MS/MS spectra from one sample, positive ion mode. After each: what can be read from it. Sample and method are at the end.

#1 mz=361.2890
(69.070 100) C5H9+
(55.054 47) C4H7+
(235.148 44) C18H19+
(157.100 24) C12H13+
(193.101 21) C15H13+
(234.139 20)
(208.125 14)
(223.147 14) C17H19+
(207.116 14) C16H15+
(249.163 14) C19H21+
(169.099 14)
(222.141 12)
(195.117 12) C15H15+
(209.131 12) C16H17+
(219.119 11)
(236.152 11)
(181.104 11)
(196.122 10)
(197.132 9) C15H17+
(129.068 9) C10H9+
(81.069 9) C6H9+
(250.165 9)
(158.105 9)
(57.069 8) C4H9+
(142.073 8)
(179.085 7) C14H11+
(261.164 6) C20H21+
(221.131 6) C17H17+
(111.113 6)
(180.093 6)
(109.063 5)
(56.058 5)
(155.085 5) C12H11+
(194.114 5)
(182.113 5)
(220.128 4)
ID: Ion formula probably C27H37+. A better scan would help confirm this. Confidence 0.69. Retention time: 4.1 min.

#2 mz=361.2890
(69.069 100) C5H9+
(55.054 84) C4H7+
(235.146 63) C18H19+
(209.130 27)
(249.160 27)
(157.099 26)
(221.129 21)
(194.107 20)
(237.151 19)
(105.066 19)
(220.119 19)
(234.139 16)
(250.170 16)
(180.091 15)
(178.077 14)
(158.106 14)
(167.084 14) C13H11+
(193.101 12) C15H13+
(79.054 11) C6H7+
(211.144 11)
(56.061 10)
(195.116 10) C15H15+
(110.068 10)
(95.089 9)
(183.116 9) C14H15+
(191.067 8)
(166.077 8)
(222.135 7)
(251.174 7)
(261.155 7)
(91.055 7) C7H7+
(207.122 7)
(181.102 7) C14H13+
(196.118 7)
(219.113 7)
(133.106 6)
ID: Ion formula probably C27H37+. A better scan would help confirm this. Confidence 0.69. Retention time: 4.2 min.

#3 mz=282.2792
(55.054 100) C4H7+
(57.070 96) C4H9+
(69.070 69) C5H9+
(55.019 28) C3H3O+
(83.086 26) C6H11+
(97.101 22) C7H13+
(79.052 19)
(81.071 17) C6H9+
(67.054 17) C5H7+
(107.084 14) C8H11+
(93.070 14) C7H9+
(80.051 11) C5H6N+
(97.063 10)
(257.103 8)
(85.102 8) C6H13+
(135.117 8) C10H15+
(142.080 7)
(69.030 7)
(58.074 6)
(59.047 6)
(58.028 5) C2H4NO+
(95.088 5)
(73.047 5)
(226.243 4)
(77.035 4)
(71.085 3)
(92.877 2)
ID: Ion C18H36NO+, likely [M+H]+ of C18H35NO; structure open. Confidence 0.90. Retention time: 4.2 min.

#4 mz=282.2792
(69.069 100) C5H9+
(57.070 81) C4H9+
(55.054 73) C4H7+
(83.085 52) C6H11+
(67.054 18) C5H7+
(71.085 16) C5H11+
(53.038 15) C4H5+
(55.020 13)
(56.056 12)
(80.057 12)
(70.066 11) C4H8N+
(70.072 11)
(77.037 11)
(72.044 10) C3H6NO+
(93.068 10) C7H9+
(97.066 7) C6H9O+
(94.064 7) C6H8N+
(142.080 7)
(86.094 6)
(82.072 6)
(85.064 5) C5H9O+
(236.126 5)
(79.054 5) C6H7+
(97.099 5)
(126.126 5) C8H16N+
(85.102 4) C6H13+
(86.061 3)
(68.060 3)
(95.089 3)
(169.101 3)
ID: Ion C18H36NO+, likely [M+H]+ of C18H35NO; structure open. Confidence 0.90. Retention time: 4.2 min.

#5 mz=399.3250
(173.095 100) C12H13O+
(191.106 34) C12H15O2+
(174.097 19)
(147.082 12)
(69.070 12) C5H9+
(145.102 9) C11H13+
(55.054 8) C4H7+
(213.123 8)
(91.055 8) C7H7+
(83.084 7) C6H11+
(109.101 6) C8H13+
(95.089 6)
(192.111 6)
(71.085 6) C5H11+
(161.092 6)
(158.070 6)
(215.153 5)
(209.127 5)
(93.069 5) C7H9+
(149.098 5)
(107.082 4)
(173.132 4) C13H17+
(130.077 4)
(159.113 4)
(81.069 4) C6H9+
(160.075 4)
(145.064 4) C10H9O+
(199.112 4)
(175.111 4)
(183.117 4)
(230.166 4)
(143.088 3)
(201.126 3)
(214.137 3)
(133.059 3)
(202.125 3)
ID: Ion C27H43O2+, likely [M+H]+ of C27H42O2; structure open. Confidence 0.80. Retention time: 4.3 min.
Ranked candidates for C27H42O2 [M+H]+: CC(C)CCCC(C)C1CCC2C3=C(CCC21C)C1(C)CCC(O)CC1=CC3=O: 21% | CC(C)CCCC(C)C1CCC2C3=C(CCC21C)C1(C)CCC(=O)C2OC21CC3: 6% | something else: 73%

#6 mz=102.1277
(58.066 100) C3H8N+
(51.026 58)
(74.093 27)
(74.917 2)
ID: Ion C6H16N+, likely [M+H]+ of C6H15N; structure open. A better scan would help confirm this. Confidence 0.91. Retention time: 4.3 min.
Ranked candidates for C6H15N [M+H]+: Triethylamine, CCN(CC)CC: 34% | hexylamine, CCCCCCN: 10% | 1,3-Dimethylbutylamine, CC(C)CC(C)N: 8% | something else: 48%

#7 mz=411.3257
(173.095 100) C12H13O+
(191.108 75) C12H15O2+
(69.070 57) C5H9+
(81.069 37) C6H9+
(174.103 20)
(105.073 17)
(59.047 16)
(55.054 15) C4H7+
(70.075 14)
(145.102 14) C11H13+
(83.088 14)
(67.053 12) C5H7+
(175.120 12)
(94.070 11)
(189.131 10)
(131.049 9) C9H7O+
(241.157 9) C17H21O+
(93.071 9) C7H9+
(214.130 9)
(57.069 9) C4H9+
(107.085 8) C8H11+
(149.097 8) C10H13O+
(95.086 7) C7H11+
(121.100 7) C9H13+
(158.076 6)
(192.063 6)
(143.084 6)
(156.137 5)
(147.081 5) C10H11O+
(176.106 5)
(395.345 5)
(119.086 5) C9H11+
(159.079 5) C11H11O+
(231.140 5) C15H19O2+
(86.059 4)
(109.098 4)
ID: Ion C28H43O2+, likely [M+H]+ of C28H42O2; structure open. Confidence 0.85. Retention time: 4.3 min.
Ranked candidates: CC(C)C(C)C=CC(C)C1CCC2C3=C(CCC21C)C1(C)CCC(O)CC1=CC3=O as [M+H]+: 38% | Ergosterol peroxide, CC(C)C(C)C=CC(C)C1CCC2C1(C)CCC1C23C=CC2(CC(O)CCC12C)OO3 as [M+H-H2O]+: 5% | something else: 57%

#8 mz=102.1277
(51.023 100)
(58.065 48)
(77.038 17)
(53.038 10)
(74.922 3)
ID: Ion C6H16N+, likely [M+H]+ of C6H15N; structure open. Retention time: 4.4 min.

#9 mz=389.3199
(83.084 100) C6H11+
(55.054 100) C4H7+
(69.069 66) C5H9+
(209.129 40)
(97.100 30) C7H13+
(235.146 29) C18H19+
(81.069 24) C6H9+
(71.084 23) C5H11+
(157.102 18) C12H13+
(208.123 16)
(211.148 16) C16H19+
(195.115 15) C15H15+
(207.115 14) C16H15+
(249.163 12) C19H21+
(196.123 12)
(275.173 10)
(197.137 10)
(210.135 10)
(251.177 9) C19H23+
(250.169 9)
(221.128 9)
(57.068 8)
(109.098 8)
(179.078 8)
(194.107 8)
(152.059 7)
(234.140 7)
(168.090 7)
(223.146 7) C17H19+
(237.162 7) C18H21+
(219.120 7)
(193.093 6)
(84.085 6)
(167.087 6)
(181.098 6)
(155.084 6)
ID: Ion formula probably C29H41+. Confidence 0.78. Retention time: 4.4 min.

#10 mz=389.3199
(55.054 100) C4H7+
(83.085 73) C6H11+
(69.070 46) C5H9+
(81.070 21) C6H9+
(235.144 20)
(195.121 17)
(71.086 17) C5H11+
(157.099 16)
(222.140 15)
(193.099 13) C15H13+
(223.146 13) C17H19+
(84.089 13)
(169.101 12) C13H13+
(261.159 11)
(220.122 10)
(209.132 10) C16H17+
(196.127 9)
(208.121 9)
(249.158 9)
(183.112 9)
(107.084 8) C8H11+
(57.070 8) C4H9+
(181.101 8) C14H13+
(250.168 8)
(251.175 8)
(85.101 8) C6H13+
(67.055 7) C5H7+
(155.082 7)
(234.138 7)
(236.151 7)
(184.116 6)
(218.124 6)
(79.054 6) C6H7+
(219.112 6)
(204.090 5)
(178.072 5)
ID: Ion formula probably C29H41+. Confidence 0.78. Retention time: 4.4 min.

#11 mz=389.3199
(55.055 100) C4H7+
(83.087 62) C6H11+
(235.147 50) C18H19+
(69.071 47) C5H9+
(211.148 36) C16H19+
(195.113 32)
(157.101 25) C12H13+
(234.148 24)
(85.028 21)
(109.103 19)
(71.087 19)
(316.212 18)
(93.068 18) C7H9+
(221.135 17)
(223.155 17)
(249.171 15)
(53.041 13)
(194.113 13)
(179.088 12)
(209.131 12) C16H17+
(250.177 11)
(167.089 10)
(198.136 10)
(197.132 10) C15H17+
(149.022 10)
(195.031 9)
(97.103 9)
(107.089 9)
(82.074 8)
(276.183 8)
(85.099 8)
(224.153 8)
(196.119 8)
(182.106 8)
(105.071 8) C8H9+
(57.074 7)
ID: Ion formula probably C29H41+. A better scan would help confirm this. Confidence 0.76. Retention time: 4.5 min.

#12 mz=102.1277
(58.065 100) C3H8N+
(51.023 21)
(50.016 18)
(58.980 4)
(77.039 3)
ID: [M+H]+ of C6H15N, probably Triethylamine, CCN(CC)CC. Class: Organonitrogen compounds. Confidence 0.76. Retention time: 4.5 min.
Ranked candidates for C6H15N [M+H]+: Triethylamine, CCN(CC)CC: 76% | something else: 24%

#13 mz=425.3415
(173.097 100) C12H13O+
(191.108 44) C12H15O2+
(69.069 28) C5H9+
(83.085 20) C6H11+
(55.055 18) C4H7+
(145.102 13) C11H13+
(174.099 12)
(175.112 12) C12H15O+
(192.111 9)
(147.083 8)
(95.085 8) C7H11+
(215.143 7) C15H19O+
(130.076 5)
(199.111 5) C14H15O+
(149.094 4)
(155.087 4)
(187.113 4)
(214.136 3)
(172.084 3)
(97.102 3)
(253.156 3)
(162.187 3)
(117.037 3)
(79.054 3)
(147.115 3)
(119.087 3)
(71.086 3)
(81.072 3)
(176.112 3)
(67.054 3)
(107.082 2)
(105.073 2)
(56.057 2)
(213.135 2)
(85.103 2)
(227.142 2)
ID: Ion C29H45O2+, likely [M+H]+ of C29H44O2; structure open. Confidence 0.76. Retention time: 4.5 min.
Ranked candidates for C29H44O2 [M+H]+: CC(C)C(C)C1CC1C(C)C1CCC2C3=C(CCC21C)C1(C)CCC(O)CC1=CC3=O (in silico): 8% | CCC(C=CC(C)C1CCC2C3=C(CCC21C)C1(C)CCC(O)CC1=CC3=O)C(C)C: 8% | CC(CCC(C)C1CCC2C3=C(CCC21C)C1(C)CCC(O)CC1=CC3=O)C1CC1C: 6% | something else: 78%

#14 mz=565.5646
(282.278 100) C18H36NO+
(310.310 83) C20H40NO+
(311.312 25)
(283.284 16)
(281.293 10) C18H37N2+
(309.325 9) C20H41N2+
(57.069 8) C4H9+
(61.075 7) C2H9N2+
(284.281 5)
(57.035 5)
(312.320 4)
(222.143 4)
(299.302 3)
(328.345 3)
(55.053 3)
(95.086 3)
(327.333 2)
(67.054 2)
(327.352 2)
ID: [M+H]+ of C36H72N2O2; probably N-[2-(hexadecanoylamino)ethyl]octadecanamide, CCCCCCCCCCCCCCCCCC(=O)NCCNC(=O)CCCCCCCCCCCCCCC or a near isomer. Confidence 0.71. Retention time: 4.6 min.
Ranked candidates for C36H72N2O2 [M+H]+: N-[2-(hexadecanoylamino)ethyl]octadecanamide, CCCCCCCCCCCCCCCCCC(=O)NCCNC(=O)CCCCCCCCCCCCCCC: 71% | something else: 29%

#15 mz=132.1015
(58.065 100) C3H8N+
(59.067 12)
(89.036 7)
(77.039 5)
(73.027 4)
(65.036 4)
ID: The ion is C6H14NO2+. A better scan would help confirm this. Confidence 0.98. Retention time: 4.6 min.
Ranked candidates: Alanine betaine, CC(C(=O)[O-])[N+](C)(C)C as [M+H]+: 30% | (2-methoxy-2-oxoethyl)-trimethylazanium, COC(=O)C[N+](C)(C)C as [M]+: 6% | Beta-alanine betaine, C[N+](C)(C)CCC(=O)[O-] as [M+H]+: 4% | (3-hydroxy-2-oxopropyl)-trimethylazanium, C[N+](C)(C)CC(=O)CO as [M]+: 3% | something else: 57%

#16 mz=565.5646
(282.279 100) C18H36NO+
(310.310 91) C20H40NO+
(311.312 22)
(283.284 21)
(309.325 15) C20H41N2+
(281.293 7) C18H37N2+
(61.075 5) C2H9N2+
(299.307 4)
(96.089 3)
(327.335 3)
(57.071 3)
(300.318 3)
(95.087 2)
(106.025 2)
(313.175 2)
ID: [M+H]+ of C36H72N2O2; probably N-[2-(hexadecanoylamino)ethyl]octadecanamide, CCCCCCCCCCCCCCCCCC(=O)NCCNC(=O)CCCCCCCCCCCCCCC or a near isomer. Confidence 0.72. Retention time: 4.6 min.
Ranked candidates for C36H72N2O2 [M+H]+: N-[2-(hexadecanoylamino)ethyl]octadecanamide, CCCCCCCCCCCCCCCCCC(=O)NCCNC(=O)CCCCCCCCCCCCCCC: 72% | something else: 28%

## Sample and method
Study organism: Marine sponges, algae and tunicates
Study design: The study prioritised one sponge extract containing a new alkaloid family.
Sample metadata: method: UPLC-QTOF MS/MS, Agilent 6545; extract: n-BuOH partition of EtOH extract; material: marine sponge n-BuOH extract
Study: Marine Specimens Lab
